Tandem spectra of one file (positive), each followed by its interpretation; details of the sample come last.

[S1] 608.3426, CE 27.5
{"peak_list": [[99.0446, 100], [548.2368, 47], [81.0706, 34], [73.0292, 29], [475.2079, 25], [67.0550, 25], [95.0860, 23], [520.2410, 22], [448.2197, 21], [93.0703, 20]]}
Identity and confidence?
Best ion formula, uncertain: C32H50NO10+. Estimated probability 0.70.
Peak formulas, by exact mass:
- 67.0550 C5H7+
- 73.0292 C3H5O2+
- 81.0706 C6H9+
- 93.0703 C7H9+
- 95.0860 C7H11+
- 99.0446 C5H7O2+
- 448.2197 C20H34NO10+

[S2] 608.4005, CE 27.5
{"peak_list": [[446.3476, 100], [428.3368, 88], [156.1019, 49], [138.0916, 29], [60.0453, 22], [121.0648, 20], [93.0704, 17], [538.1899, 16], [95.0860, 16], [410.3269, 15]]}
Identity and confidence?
Best ion formula, uncertain: C30H58NO11+. Estimated probability 0.59.
Peak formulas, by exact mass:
- 60.0453 C2H6NO+
- 93.0704 C7H9+
- 95.0860 C7H11+
- 121.0648 C8H9O+
- 138.0916 C8H12NO+
- 156.1019 C8H14NO2+
- 410.3269 C24H44NO4+
- 428.3368 C24H46NO5+
- 446.3476 C24H48NO6+

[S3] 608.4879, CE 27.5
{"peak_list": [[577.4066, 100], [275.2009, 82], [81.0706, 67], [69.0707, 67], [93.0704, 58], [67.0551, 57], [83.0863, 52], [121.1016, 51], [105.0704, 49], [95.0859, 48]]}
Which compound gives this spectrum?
Best ion formula, uncertain: C36H66NO6+. Estimated probability 0.60.
Peak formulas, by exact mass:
- 67.0551 C5H7+
- 69.0707 C5H9+
- 81.0706 C6H9+
- 83.0863 C6H11+
- 93.0704 C7H9+
- 95.0859 C7H11+
- 105.0704 C8H9+
- 121.1016 C9H13+
- 275.2009 C18H27O2+

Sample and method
Species named by the depositors: Coptis chinensis
Instrument: Q Exactive
Dataset: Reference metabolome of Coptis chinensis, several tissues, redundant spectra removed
